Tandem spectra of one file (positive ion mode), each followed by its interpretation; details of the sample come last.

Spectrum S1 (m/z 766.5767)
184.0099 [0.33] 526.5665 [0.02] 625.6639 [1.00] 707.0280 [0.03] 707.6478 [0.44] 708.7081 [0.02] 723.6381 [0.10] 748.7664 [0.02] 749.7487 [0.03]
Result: Best ion formula, uncertain: C44H81NO7P+. A better scan would help confirm this. Much of the strong signal is not assigned to this ion. It comes off at 79.0 min.

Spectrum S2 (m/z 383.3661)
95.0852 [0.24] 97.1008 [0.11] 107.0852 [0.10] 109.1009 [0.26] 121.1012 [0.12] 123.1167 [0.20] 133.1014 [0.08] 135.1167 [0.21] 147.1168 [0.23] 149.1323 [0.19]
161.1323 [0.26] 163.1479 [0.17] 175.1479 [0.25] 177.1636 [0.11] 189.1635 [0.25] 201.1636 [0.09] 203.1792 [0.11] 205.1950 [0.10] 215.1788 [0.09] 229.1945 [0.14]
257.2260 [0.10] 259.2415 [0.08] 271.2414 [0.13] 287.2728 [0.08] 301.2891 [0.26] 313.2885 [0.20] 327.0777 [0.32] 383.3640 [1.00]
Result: Composition C28H47+; not identified further. Class: Steroids and steroid derivatives. (p = 0.95). It comes off at 73.8 min.
Peaks: 95.0852 C7H11+ | 97.1008 C7H13+ | 107.0852 C8H11+ | 109.1009 C8H13+ | 121.1012 C9H13+ | 123.1167 C9H15+ | 133.1014 C10H13+ | 135.1167 C10H15+ | 147.1168 C11H15+ | 149.1323 C11H17+ | 161.1323 C12H17+ | 163.1479 C12H19+ | 175.1479 C13H19+ | 177.1636 C13H21+ | 189.1635 C14H21+ | 201.1636 C15H21+ | 203.1792 C15H23+ | 205.1950 C15H25+ | 215.1788 C16H23+ | 229.1945 C17H25+ | 257.2260 C19H29+ | 259.2415 C19H31+ | 271.2414 C20H31+ | 287.2728 C21H35+ (loss of C7H12) | 301.2891 C22H37+ (loss of C6H10) | 313.2885 C23H37+ (loss of C5H10) | 383.3640 precursor

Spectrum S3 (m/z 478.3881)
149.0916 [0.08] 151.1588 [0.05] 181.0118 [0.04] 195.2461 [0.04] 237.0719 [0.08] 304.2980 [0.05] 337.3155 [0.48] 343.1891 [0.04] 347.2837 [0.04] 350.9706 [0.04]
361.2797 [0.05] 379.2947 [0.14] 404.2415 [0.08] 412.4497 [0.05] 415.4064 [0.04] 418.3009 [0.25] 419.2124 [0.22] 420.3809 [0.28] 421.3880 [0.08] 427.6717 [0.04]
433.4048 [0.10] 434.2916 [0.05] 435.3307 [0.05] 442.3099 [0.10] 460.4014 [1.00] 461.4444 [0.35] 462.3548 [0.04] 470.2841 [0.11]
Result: Best ion formula, uncertain: C29H52NO4+. Much of the strong signal is not assigned to this ion. It comes off at 78.9 min.

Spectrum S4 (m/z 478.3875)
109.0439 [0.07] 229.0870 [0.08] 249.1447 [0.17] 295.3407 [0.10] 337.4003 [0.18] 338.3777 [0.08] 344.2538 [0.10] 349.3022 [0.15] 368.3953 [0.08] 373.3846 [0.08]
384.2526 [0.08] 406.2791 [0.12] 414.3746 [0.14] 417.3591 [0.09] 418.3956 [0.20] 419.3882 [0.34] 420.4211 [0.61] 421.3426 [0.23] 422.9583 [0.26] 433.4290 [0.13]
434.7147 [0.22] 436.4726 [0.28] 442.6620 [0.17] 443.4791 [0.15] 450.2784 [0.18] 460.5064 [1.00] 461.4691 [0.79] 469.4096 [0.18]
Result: Best ion formula, uncertain: C29H52NO4+. Much of the strong signal is not assigned to this ion. It comes off at 74.7 min.

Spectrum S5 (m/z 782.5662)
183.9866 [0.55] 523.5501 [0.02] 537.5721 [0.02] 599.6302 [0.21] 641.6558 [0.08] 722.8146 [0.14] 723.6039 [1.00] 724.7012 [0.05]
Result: Best ion formula, uncertain: C44H81NO8P+. A better scan would help confirm this. It comes off at 74.8 min.

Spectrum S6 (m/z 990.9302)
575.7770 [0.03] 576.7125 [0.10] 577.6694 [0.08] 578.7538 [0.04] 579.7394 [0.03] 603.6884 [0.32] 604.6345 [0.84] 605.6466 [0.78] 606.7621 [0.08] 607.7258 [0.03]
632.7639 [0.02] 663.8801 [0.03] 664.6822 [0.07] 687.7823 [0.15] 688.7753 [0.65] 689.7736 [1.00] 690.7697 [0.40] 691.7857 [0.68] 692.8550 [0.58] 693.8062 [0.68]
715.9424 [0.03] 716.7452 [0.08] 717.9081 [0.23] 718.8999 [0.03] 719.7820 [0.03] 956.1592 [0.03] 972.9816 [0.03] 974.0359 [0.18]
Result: Best ion formula, uncertain: C63H122NO6+. The selected precursor is its M+2 isotope peak. It comes off at 73.8 min.

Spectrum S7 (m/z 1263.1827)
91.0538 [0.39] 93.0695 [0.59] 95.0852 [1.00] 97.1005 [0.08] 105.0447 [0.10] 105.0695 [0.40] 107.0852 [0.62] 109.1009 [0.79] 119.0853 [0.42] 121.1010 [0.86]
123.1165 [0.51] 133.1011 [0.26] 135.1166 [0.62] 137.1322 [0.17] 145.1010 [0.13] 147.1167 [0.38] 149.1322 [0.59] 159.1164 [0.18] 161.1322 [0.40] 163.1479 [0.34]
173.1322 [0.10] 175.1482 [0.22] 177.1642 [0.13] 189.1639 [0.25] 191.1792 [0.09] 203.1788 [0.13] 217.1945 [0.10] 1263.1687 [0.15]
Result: Low-mass fragments fit 173.1322 C13H17+, 163.1479 C12H19+, 161.1322 C12H17+, 159.1164 C12H15+, 149.1322 C11H17+, 147.1167 C11H15+, 145.1010 C11H13+, 137.1322 C10H17+, 135.1166 C10H15+, 133.1011 C10H13+, 123.1165 C9H15+, 121.1010 C9H13+, 119.0853 C9H11+, 109.1009 C8H13+, 107.0852 C8H11+, 105.0695 C8H9+, 105.0447 C6H5N2+, 97.1005 C7H13+, 95.0852 C7H11+, 93.0695 C7H9+, 91.0538 C7H7+. Possible markers: 91.0538 (benzyl or tropylium). It comes off at 74.7 min.

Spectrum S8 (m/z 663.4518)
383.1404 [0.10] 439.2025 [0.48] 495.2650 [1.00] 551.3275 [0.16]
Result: Likely Tris(2,4-di-tert-butylphenyl)phosphate, CC(C)(C)c1ccc(OP(=O)(Oc2ccc(C(C)(C)C)cc2C(C)(C)C)Oc2ccc(C(C)(C)C)cc2C(C)(C)C)c(C(C)(C)C)c1 or a close isomer (C42H63O4P, [M+H]+). Class: Organic phosphoric acids and derivatives. (p = 0.83). It comes off at 74.9 min.
Peaks: 383.1404 C22H24O4P+ | 439.2025 C26H32O4P+ | 495.2650 C30H40O4P+ | 551.3275 C34H48O4P+
Structure candidates for C42H63O4P [M+H]+, most likely first: Tris(2,4-di-tert-butylphenyl)phosphate, CC(C)(C)c1ccc(OP(=O)(Oc2ccc(C(C)(C)C)cc2C(C)(C)C)Oc2ccc(C(C)(C)C)cc2C(C)(C)C)c(C(C)(C)C)c1, p=43% | tris(3,5-ditert-butylphenyl) phosphate, CC(C)(C)c1cc(OP(=O)(Oc2cc(C(C)(C)C)cc(C(C)(C)C)c2)Oc2cc(C(C)(C)C)cc(C(C)(C)C)c2)cc(C(C)(C)C)c1, p=3% | not listed, p=54%

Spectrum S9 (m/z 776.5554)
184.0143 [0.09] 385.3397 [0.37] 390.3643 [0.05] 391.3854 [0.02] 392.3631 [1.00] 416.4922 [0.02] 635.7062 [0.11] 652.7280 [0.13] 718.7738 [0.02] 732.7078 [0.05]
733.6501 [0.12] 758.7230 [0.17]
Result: Composition C45H79NO7P+; not identified further. Class: Glycerophospholipids. A better scan would help confirm this. (p = 0.93). It comes off at 78.0 min.

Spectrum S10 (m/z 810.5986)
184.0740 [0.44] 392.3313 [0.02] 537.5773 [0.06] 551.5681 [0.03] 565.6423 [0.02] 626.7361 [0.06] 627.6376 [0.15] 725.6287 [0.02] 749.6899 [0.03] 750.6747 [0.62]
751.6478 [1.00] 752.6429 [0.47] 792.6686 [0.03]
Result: Composition C46H85NO8P+; not identified further. Much of the strong signal is not assigned to this ion. It comes off at 77.2 min.

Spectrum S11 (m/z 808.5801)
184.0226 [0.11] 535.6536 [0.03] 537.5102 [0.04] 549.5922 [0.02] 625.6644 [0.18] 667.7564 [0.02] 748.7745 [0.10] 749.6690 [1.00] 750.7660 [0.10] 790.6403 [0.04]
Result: Composition C46H83NO8P+; not identified further. A better scan would help confirm this. Much of the strong signal is not assigned to this ion. It comes off at 78.4 min.

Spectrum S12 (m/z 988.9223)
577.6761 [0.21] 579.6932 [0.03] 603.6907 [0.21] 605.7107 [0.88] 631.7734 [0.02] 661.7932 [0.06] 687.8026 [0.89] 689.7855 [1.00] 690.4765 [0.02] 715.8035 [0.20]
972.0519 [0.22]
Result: Ion C63H122NO6+, likely [M+NH4]+ of C63H118O6; structure open. It comes off at 73.6 min.

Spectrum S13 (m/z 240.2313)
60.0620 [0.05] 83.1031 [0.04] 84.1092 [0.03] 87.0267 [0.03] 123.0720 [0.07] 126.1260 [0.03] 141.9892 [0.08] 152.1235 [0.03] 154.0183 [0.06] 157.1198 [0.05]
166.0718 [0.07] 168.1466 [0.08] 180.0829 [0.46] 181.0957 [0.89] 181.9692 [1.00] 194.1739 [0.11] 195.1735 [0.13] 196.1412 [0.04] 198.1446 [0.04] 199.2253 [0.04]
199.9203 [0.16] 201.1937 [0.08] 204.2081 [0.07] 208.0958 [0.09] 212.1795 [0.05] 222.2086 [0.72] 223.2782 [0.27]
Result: Best ion formula, uncertain: C15H30NO+. Much of the strong signal is not assigned to this ion. It comes off at 79.3 min.

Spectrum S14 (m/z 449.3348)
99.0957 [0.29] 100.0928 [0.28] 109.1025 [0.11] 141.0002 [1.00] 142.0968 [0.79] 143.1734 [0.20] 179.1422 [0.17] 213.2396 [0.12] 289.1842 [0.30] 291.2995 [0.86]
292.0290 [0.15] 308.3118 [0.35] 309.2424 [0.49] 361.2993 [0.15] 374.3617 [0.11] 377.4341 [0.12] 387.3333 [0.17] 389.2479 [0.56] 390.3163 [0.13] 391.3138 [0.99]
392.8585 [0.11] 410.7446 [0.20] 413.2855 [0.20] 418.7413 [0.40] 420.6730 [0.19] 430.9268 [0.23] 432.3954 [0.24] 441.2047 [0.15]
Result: Low-mass fragments fit 142.0968 C6H12N3O+. It comes off at 77.6 min.

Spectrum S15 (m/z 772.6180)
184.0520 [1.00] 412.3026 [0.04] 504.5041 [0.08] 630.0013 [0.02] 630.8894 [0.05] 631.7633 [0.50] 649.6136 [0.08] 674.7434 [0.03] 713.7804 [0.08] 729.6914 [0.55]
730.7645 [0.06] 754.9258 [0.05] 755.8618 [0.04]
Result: A weak lead: PE 39:0, C44H88NO8P, [M+H-H2O]+. It comes off at 78.3 min.

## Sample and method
Source: Papio anubis
Acquired on: LTQ Orbitrap Velos (Thermo Scientific)
Sample: material: fetal cardiac tissue
Study: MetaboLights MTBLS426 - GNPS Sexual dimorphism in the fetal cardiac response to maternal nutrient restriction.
